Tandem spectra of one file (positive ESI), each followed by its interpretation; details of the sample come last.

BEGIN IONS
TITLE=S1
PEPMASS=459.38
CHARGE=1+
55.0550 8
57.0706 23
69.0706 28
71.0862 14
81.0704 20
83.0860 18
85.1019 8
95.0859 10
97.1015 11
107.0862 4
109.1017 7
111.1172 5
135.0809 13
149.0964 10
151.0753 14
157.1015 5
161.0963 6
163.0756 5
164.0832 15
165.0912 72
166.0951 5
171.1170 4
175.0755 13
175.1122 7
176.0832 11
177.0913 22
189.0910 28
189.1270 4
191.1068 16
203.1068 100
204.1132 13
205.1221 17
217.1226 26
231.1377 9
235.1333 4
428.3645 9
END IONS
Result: Low-mass fragments fit 109.1017 C8H13+, 97.1015 C7H13+, 95.0859 C7H11+, 85.1019 C6H13+, 83.0860 C6H11+, 81.0704 C6H9+, 71.0862 C5H11+, 69.0706 C5H9+, 57.0706 C4H9+, 55.0550 C4H7+. No confident formula. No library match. Elutes at 9.8 min.

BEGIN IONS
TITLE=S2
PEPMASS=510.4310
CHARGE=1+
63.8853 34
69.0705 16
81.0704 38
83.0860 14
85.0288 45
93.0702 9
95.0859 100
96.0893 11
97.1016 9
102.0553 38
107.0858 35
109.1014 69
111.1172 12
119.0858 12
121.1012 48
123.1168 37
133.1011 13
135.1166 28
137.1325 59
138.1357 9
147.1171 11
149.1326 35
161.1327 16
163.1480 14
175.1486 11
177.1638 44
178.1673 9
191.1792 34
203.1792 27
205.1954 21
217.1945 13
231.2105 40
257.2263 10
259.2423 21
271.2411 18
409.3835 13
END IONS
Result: Low-mass fragments fit 163.1480 C12H19+, 161.1327 C12H17+, 149.1326 C11H17+, 137.1325 C10H17+, 123.1168 C9H15+, 119.0858 C9H11+, 111.1172 C8H15+, 109.1014 C8H13+, 107.0858 C8H11+, 102.0553 C4H8NO2+, 97.1016 C7H13+, 95.0859 C7H11+, 93.0702 C7H9+, 85.0288 C4H5O2+, 83.0860 C6H11+, 81.0704 C6H9+, 69.0705 C5H9+. No confident formula. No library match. Elutes at 9.8 min.

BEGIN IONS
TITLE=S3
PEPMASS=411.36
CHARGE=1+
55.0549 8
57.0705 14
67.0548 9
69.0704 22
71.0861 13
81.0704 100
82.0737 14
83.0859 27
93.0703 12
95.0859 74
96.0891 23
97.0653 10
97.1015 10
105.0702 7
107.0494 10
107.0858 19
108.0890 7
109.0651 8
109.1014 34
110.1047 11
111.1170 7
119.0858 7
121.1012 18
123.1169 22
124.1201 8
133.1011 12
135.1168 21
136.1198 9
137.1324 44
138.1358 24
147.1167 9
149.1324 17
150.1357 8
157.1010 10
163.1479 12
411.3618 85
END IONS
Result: Low-mass fragments fit 163.1479 C12H19+, 157.1010 C12H13+, 149.1324 C11H17+, 137.1324 C10H17+, 123.1169 C9H15+, 119.0858 C9H11+, 111.1170 C8H15+, 109.1014 C8H13+, 107.0858 C8H11+, 105.0702 C8H9+, 97.1015 C7H13+, 95.0859 C7H11+, 93.0703 C7H9+, 83.0859 C6H11+, 81.0704 C6H9+, 71.0861 C5H11+, 69.0704 C5H9+, 67.0548 C5H7+, 57.0705 C4H9+, 55.0549 C4H7+. No confident formula. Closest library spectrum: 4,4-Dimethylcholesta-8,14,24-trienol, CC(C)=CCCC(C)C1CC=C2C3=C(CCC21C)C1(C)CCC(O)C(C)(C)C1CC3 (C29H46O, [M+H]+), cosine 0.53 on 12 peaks; too weak to name it. Elutes at 9.8 min.

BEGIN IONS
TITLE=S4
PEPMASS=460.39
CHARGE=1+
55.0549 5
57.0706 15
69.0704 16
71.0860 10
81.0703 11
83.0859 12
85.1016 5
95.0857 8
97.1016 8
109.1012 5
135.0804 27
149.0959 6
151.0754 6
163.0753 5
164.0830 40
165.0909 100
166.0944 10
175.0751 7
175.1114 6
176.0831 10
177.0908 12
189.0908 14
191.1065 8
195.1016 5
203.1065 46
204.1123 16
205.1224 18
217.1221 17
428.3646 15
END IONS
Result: Low-mass fragments fit 97.1016 C7H13+, 95.0857 C7H11+, 85.1016 C6H13+, 83.0859 C6H11+, 81.0703 C6H9+, 71.0860 C5H11+, 69.0704 C5H9+, 57.0706 C4H9+, 55.0549 C4H7+. No confident formula. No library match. Elutes at 9.8 min.

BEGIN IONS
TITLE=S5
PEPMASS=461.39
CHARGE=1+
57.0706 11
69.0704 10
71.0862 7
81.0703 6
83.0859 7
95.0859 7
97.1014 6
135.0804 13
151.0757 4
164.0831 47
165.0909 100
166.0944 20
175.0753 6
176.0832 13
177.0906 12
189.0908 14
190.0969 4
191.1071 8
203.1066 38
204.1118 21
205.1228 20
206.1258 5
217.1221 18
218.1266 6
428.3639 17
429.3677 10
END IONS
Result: Ion formula probably C30H51O3+. What was isolated is the M+2 isotope of that ion. Confidence 0.68. Elutes at 9.8 min.

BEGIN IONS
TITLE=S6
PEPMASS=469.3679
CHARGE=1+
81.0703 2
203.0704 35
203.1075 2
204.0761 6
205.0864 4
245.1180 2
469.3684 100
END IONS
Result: Low-mass fragments fit 81.0703 C6H9+. No confident formula. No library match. Elutes at 9.9 min.

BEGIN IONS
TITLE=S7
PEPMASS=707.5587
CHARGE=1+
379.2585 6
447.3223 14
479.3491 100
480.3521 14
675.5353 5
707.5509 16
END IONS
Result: No confident formula. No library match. Elutes at 9.9 min.

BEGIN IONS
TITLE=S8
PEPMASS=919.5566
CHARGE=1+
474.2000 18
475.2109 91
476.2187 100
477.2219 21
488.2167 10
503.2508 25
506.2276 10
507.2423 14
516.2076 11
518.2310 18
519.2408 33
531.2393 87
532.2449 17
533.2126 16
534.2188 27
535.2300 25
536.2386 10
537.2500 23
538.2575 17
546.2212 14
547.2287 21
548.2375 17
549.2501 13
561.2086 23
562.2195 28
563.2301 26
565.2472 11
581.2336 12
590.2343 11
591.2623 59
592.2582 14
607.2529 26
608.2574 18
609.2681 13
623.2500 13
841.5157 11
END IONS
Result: No confident formula. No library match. Elutes at 9.9 min.

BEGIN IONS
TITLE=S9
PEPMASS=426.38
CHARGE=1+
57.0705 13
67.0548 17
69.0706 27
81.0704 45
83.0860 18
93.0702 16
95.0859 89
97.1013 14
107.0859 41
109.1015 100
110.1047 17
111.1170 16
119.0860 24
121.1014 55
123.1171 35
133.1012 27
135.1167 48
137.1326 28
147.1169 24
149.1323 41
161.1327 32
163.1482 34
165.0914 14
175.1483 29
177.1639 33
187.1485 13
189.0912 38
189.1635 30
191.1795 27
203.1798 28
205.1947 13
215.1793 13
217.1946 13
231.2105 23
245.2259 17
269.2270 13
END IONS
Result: Low-mass fragments fit 163.1482 C12H19+, 161.1327 C12H17+, 149.1323 C11H17+, 137.1326 C10H17+, 123.1171 C9H15+, 119.0860 C9H11+, 111.1170 C8H15+, 109.1015 C8H13+, 107.0859 C8H11+, 97.1013 C7H13+, 95.0859 C7H11+, 93.0702 C7H9+, 83.0860 C6H11+, 81.0704 C6H9+, 69.0706 C5H9+, 67.0548 C5H7+, 57.0705 C4H9+. No confident formula. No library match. Elutes at 9.9 min.

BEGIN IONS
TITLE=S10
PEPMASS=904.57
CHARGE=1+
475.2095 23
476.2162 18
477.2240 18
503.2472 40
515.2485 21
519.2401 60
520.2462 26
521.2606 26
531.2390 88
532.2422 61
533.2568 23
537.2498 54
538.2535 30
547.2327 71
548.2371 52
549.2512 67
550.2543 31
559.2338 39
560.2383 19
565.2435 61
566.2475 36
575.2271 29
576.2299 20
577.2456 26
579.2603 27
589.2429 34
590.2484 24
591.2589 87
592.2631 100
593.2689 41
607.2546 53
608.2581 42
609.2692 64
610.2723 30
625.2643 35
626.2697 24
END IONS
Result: Ion formula probably C55H75N4O7+. What was isolated is the M+1 isotope of that ion. Confidence 0.69. Elutes at 9.9 min.

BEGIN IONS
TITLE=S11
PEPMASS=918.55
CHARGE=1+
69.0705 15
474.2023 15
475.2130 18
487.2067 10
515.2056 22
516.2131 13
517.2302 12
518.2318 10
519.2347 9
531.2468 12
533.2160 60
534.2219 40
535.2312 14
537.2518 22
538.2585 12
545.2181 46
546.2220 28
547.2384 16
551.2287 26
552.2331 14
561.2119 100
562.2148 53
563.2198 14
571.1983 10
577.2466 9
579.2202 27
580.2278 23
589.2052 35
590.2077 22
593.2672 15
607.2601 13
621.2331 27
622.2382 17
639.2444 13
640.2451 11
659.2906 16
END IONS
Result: Likely formula C55H72N4O8 ([M+H]+, ion C55H73N4O8+). What was isolated is the M+1 isotope of that ion. Confidence 0.72. Elutes at 9.9 min.

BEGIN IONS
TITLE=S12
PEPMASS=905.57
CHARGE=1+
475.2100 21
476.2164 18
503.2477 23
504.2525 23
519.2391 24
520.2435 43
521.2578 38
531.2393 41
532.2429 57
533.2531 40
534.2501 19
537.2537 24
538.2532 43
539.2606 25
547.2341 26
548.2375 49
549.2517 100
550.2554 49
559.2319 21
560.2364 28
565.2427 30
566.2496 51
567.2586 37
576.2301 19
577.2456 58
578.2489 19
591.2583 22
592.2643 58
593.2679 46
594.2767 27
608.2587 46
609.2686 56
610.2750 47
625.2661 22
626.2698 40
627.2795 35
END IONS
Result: Ion formula probably C55H75N4O7+. What was isolated is the M+2 isotope of that ion. Confidence 0.56. Elutes at 9.9 min.

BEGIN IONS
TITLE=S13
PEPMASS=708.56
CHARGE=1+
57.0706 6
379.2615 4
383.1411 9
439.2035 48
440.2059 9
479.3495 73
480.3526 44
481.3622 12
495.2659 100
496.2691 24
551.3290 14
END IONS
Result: Ion formula probably C44H76NaO5+. What was isolated is the M+1 isotope of that ion. Elutes at 9.9 min.

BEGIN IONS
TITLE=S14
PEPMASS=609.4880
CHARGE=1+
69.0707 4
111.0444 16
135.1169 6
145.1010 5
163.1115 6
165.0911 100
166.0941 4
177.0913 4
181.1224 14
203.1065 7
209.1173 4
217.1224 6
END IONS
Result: No confident formula. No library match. Elutes at 9.9 min.

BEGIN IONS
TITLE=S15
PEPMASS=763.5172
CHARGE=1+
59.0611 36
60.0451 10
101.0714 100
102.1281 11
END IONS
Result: Low-mass fragments fit 102.1281 C6H16N+, 101.0714 C4H9N2O+, 60.0451 C2H6NO+, 59.0611 C2H7N2+. No confident formula. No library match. Elutes at 10.0 min.

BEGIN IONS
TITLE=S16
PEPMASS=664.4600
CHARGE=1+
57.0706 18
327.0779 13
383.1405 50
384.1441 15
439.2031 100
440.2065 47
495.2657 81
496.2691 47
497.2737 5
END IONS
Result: Likely Tris(2,4-di-tert-butylphenyl)phosphate, CC(C)(C)c1ccc(OP(=O)(Oc2ccc(C(C)(C)C)cc2C(C)(C)C)Oc2ccc(C(C)(C)C)cc2C(C)(C)C)c(C(C)(C)C)c1 (C42H63O4P, [M+H]+). What was isolated is the M+1 isotope of that ion. Confidence 0.70. Elutes at 10.0 min.

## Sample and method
Organism or sample type: Euphorbiaceae
Mass spectrometer: Q-Exactive Plus
Preparation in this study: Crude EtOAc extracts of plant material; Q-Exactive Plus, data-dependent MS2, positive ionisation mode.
Material: plant crude extract
Method: Q-Exactive Plus, ddMS2, positive mode
Setting: New Caledonia
Extract: ethyl acetate
Dataset: New Caledonian Euphorbiaceae part1
